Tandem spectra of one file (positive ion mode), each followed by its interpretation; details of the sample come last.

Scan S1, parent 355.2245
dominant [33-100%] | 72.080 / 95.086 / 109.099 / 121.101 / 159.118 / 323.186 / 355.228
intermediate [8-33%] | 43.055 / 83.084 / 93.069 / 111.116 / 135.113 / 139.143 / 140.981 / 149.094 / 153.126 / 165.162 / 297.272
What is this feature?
Fragments with one fitting formula: 121.101 C9H13+, 111.116 C8H15+, 95.086 C7H11+, 93.069 C7H9+, 43.055 C3H7+.

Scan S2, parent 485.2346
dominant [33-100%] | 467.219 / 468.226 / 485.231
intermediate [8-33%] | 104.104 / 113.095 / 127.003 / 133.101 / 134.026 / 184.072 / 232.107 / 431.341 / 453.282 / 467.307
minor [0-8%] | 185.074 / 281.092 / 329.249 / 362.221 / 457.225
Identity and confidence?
Fragments with one fitting formula: 133.101 C10H13+, 127.003 C5H3O4+.

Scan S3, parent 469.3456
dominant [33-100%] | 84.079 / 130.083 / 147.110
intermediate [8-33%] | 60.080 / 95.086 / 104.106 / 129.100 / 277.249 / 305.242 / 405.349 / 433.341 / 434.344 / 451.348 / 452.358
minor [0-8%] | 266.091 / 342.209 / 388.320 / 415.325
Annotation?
Fragments with one fitting formula: 104.106 C5H14NO+, 95.086 C7H11+.

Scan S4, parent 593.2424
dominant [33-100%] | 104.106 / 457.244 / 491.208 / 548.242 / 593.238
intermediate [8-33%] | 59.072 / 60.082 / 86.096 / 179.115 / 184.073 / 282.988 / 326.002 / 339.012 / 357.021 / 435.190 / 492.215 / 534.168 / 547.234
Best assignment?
Precursor loses C3H9N to 534.168. Fragments with one fitting formula: 104.106 C5H14NO+, 86.096 C5H12N+.

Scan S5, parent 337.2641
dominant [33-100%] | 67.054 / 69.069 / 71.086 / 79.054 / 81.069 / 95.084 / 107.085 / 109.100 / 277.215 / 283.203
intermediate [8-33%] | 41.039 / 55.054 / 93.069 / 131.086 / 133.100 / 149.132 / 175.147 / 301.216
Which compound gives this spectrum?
Fragments with one fitting formula: 149.132 C11H17+, 131.086 C10H11+, 109.100 C8H13+, 107.085 C8H11+, 81.069 C6H9+, 79.054 C6H7+, 71.086 C5H11+, 69.069 C5H9+, 67.054 C5H7+, 55.054 C4H7+, 41.039 C3H5+.

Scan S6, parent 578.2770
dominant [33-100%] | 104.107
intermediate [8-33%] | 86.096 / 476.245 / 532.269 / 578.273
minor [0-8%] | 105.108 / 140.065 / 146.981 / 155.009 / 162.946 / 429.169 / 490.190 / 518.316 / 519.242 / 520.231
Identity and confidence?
Fragments with one fitting formula: 104.107 C5H14NO+, 86.096 C5H12N+.

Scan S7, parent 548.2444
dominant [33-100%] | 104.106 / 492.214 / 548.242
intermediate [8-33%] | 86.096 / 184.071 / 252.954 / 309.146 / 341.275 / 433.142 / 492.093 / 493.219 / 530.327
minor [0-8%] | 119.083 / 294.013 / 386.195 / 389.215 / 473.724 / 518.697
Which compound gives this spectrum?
Fragments with one fitting formula: 104.106 C5H14NO+, 86.096 C5H12N+.

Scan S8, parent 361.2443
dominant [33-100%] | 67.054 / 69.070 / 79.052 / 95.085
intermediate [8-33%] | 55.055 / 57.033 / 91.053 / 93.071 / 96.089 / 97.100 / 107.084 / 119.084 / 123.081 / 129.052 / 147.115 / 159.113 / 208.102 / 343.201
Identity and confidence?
Fragments with one fitting formula: 123.081 C8H11O+, 95.085 C7H11+, 69.070 C5H9+, 67.054 C5H7+, 57.033 C3H5O+, 55.055 C4H7+.

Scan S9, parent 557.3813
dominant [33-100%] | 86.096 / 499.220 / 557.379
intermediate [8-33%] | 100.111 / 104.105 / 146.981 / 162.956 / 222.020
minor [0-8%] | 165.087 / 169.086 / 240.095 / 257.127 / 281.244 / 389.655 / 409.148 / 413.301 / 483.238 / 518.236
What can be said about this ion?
Fragments with one fitting formula: 169.086 C9H13O3+, 100.111 C6H14N+, 86.096 C5H12N+.

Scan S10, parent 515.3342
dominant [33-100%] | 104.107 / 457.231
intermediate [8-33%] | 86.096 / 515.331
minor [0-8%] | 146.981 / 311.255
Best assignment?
Fragments with one fitting formula: 104.107 C5H14NO+, 86.096 C5H12N+.

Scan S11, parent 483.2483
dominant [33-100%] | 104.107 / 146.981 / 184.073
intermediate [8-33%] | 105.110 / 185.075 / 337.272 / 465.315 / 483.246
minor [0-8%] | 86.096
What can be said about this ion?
Fragments with one fitting formula: 104.107 C5H14NO+, 86.096 C5H12N+.

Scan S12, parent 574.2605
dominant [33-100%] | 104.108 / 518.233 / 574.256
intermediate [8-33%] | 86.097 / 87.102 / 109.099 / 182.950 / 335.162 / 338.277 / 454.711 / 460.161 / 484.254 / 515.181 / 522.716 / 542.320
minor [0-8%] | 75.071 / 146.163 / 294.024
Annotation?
Fragments with one fitting formula: 86.097 C5H12N+.

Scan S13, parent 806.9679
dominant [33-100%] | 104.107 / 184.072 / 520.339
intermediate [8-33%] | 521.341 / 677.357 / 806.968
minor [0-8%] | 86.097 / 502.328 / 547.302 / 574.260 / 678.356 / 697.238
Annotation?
Fragments with one fitting formula: 104.107 C5H14NO+, 86.097 C5H12N+.

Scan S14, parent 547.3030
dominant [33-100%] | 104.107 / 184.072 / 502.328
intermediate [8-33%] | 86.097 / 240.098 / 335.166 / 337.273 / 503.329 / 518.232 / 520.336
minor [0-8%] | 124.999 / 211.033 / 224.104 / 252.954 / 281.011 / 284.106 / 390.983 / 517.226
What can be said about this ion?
Fragments with one fitting formula: 104.107 C5H14NO+, 86.097 C5H12N+.

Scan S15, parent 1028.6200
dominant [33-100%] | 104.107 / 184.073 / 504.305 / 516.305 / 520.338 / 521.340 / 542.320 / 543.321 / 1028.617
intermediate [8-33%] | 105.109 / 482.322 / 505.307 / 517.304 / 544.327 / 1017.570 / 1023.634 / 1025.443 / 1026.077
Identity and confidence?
Fragments with one fitting formula: 104.107 C5H14NO+.

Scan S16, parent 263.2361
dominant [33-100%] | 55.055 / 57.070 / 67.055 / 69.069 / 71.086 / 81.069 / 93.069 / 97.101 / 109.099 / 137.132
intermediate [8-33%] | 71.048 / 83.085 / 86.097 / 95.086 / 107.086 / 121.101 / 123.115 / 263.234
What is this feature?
Fragments with one fitting formula: 137.132 C10H17+, 121.101 C9H13+, 107.086 C8H11+, 97.101 C7H13+, 95.086 C7H11+, 83.085 C6H11+, 67.055 C5H7+, 57.070 C4H9+, 55.055 C4H7+.

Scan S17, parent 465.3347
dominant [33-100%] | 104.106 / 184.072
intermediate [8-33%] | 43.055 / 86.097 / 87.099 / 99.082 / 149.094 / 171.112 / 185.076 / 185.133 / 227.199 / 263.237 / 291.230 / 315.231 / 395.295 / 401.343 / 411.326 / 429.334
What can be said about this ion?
Fragments with one fitting formula: 104.106 C5H14NO+, 86.097 C5H12N+, 43.055 C3H7+.

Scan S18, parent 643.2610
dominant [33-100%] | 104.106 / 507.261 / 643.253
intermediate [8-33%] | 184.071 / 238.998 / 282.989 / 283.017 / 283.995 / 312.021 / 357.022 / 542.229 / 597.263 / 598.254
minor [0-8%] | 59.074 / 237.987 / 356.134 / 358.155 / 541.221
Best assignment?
Fragments with one fitting formula: 104.106 C5H14NO+.

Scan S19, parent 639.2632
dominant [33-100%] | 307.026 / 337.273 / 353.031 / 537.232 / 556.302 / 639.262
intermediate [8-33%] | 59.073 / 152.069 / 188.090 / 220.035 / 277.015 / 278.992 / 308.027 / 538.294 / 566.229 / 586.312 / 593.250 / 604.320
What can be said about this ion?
Unknown.

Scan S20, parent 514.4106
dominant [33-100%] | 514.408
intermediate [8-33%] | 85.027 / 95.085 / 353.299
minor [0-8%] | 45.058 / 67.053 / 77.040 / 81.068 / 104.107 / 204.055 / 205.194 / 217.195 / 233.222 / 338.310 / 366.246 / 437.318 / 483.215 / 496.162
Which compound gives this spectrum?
Fragments with one fitting formula: 104.107 C5H14NO+, 95.085 C7H11+, 67.053 C5H7+.

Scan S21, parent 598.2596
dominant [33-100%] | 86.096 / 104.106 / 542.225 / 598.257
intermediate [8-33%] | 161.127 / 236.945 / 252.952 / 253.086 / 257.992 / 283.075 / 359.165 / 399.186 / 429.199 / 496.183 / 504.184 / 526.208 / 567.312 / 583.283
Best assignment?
Fragments with one fitting formula: 86.096 C5H12N+.

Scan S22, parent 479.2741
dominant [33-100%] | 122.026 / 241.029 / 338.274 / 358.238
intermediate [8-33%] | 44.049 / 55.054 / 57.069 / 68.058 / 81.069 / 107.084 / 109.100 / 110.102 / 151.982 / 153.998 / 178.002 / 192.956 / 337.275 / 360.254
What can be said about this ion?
Fragments with one fitting formula: 109.100 C8H13+, 81.069 C6H9+, 57.069 C4H9+, 55.054 C4H7+, 44.049 C2H6N+.

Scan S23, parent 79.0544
dominant [33-100%] | 51.023 [C4H3+ loss of C2H4] / 77.039
intermediate [8-33%] | 53.039 [C4H5+ loss of C2H2] / 79.055 [C6H7+ (precursor)]
minor [0-8%] | 40.026
Best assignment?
Ion formula probably C6H7+.

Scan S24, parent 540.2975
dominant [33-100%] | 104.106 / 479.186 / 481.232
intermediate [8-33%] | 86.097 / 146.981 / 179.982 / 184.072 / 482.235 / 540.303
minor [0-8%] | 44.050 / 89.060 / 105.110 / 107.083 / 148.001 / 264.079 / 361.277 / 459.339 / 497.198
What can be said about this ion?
Fragments with one fitting formula: 104.106 C5H14NO+, 86.097 C5H12N+, 44.050 C2H6N+.

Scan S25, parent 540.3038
dominant [33-100%] | 104.107 [C5H14NO+] / 481.230 [C23H39NaO7P+ loss of C3H9N] / 540.307 [C26H48NNaO7P+ (precursor)]
intermediate [8-33%] | 86.096 [C5H12N+] / 109.100 [C8H13+] / 184.072 / 479.190 / 497.199
minor [0-8%] | 87.093 / 104.142 / 179.982 [C5H4NNaO3P+] / 249.184 [C16H25O2+] / 335.254 [C19H36NaO3+] / 363.269 / 455.217 [C21H37NaO7P+ loss of C5H11N] / 467.295 / 471.211 / 482.232
What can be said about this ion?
Ion C26H48NNaO7P+, likely [M+Na]+ of C26H48NO7P; structure open.

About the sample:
Organism or sample type: Homo sapiens
Instrument: 6545 Q-TOF LC/MS
Dataset: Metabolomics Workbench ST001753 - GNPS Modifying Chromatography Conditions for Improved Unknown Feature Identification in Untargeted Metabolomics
Tags: GNPS
